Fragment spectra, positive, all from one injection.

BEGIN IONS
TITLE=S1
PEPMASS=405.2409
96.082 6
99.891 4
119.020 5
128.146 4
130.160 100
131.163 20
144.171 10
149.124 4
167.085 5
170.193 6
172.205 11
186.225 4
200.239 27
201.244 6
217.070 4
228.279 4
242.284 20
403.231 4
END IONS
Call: Low-mass fragments fit 172.205 C11H26N+, 130.160 C8H20N+, 96.082 C6H10N+. No confident formula. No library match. Retention time: 10.5 min.

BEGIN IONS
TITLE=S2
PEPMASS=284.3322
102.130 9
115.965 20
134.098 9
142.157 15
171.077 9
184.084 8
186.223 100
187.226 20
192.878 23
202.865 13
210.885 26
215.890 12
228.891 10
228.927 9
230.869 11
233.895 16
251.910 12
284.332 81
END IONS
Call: Tentative composition C19H42N+. This scan alone may not settle the call. Retention time: 10.7 min.

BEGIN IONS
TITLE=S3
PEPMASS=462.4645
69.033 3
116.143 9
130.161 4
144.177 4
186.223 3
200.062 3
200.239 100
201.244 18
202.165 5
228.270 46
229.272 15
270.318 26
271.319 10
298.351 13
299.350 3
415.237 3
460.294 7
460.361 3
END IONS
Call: Tentative formulas, best first: C31H60NO+ (51% of fragment height). Assuming C31H60NO+: main product ions: 270.318 C18H40N+, 228.270 C15H34N+, 200.239 C13H30N+, 116.143 C7H18N+. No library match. Retention time: 10.8 min.

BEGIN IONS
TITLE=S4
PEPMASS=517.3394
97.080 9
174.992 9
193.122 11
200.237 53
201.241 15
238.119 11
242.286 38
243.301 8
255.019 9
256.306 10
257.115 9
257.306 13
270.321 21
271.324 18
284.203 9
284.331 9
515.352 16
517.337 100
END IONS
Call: No confident formula. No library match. Retention time: 10.6 min.

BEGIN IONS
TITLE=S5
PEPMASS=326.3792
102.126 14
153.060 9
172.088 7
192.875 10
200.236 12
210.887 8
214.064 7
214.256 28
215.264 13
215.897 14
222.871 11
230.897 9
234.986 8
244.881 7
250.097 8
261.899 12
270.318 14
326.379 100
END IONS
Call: Tentative composition C22H48N+. This scan alone may not settle the call. Retention time: 10.8 min.

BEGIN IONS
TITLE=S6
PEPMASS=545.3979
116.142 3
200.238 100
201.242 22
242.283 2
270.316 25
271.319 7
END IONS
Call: Tentative formulas, best first: C29H57N2O5S+ (68% of fragment height). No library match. Retention time: 10.8 min.

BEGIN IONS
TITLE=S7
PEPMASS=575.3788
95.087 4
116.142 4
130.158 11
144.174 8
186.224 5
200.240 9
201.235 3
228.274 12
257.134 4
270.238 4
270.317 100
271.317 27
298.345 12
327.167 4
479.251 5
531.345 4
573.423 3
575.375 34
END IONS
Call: Low-mass fragments fit 144.174 C9H22N+, 130.158 C8H20N+. No confident formula. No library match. Retention time: 10.6 min.

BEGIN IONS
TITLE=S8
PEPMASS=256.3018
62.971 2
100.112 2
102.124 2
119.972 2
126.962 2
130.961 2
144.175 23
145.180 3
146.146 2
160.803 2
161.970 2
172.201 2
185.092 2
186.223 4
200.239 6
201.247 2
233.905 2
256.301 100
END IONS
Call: Tentative composition C17H38N+. Confidence 0.55. Retention time: 10.9 min.
Peaks: 100.112 C6H14N+; 144.175 C9H22N+; 186.223 C12H28N+ loss of C5H10; 200.239 C13H30N+ loss of C4H8; 256.301 C17H38N+ precursor

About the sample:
Source given for the study: environmental samples
Mass spectrometer: maXis
Preparation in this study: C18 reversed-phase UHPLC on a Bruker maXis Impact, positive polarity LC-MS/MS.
Material: bacterial isolate
Setting: cave
Dataset: Cave Bacteria Metabolic Profiling
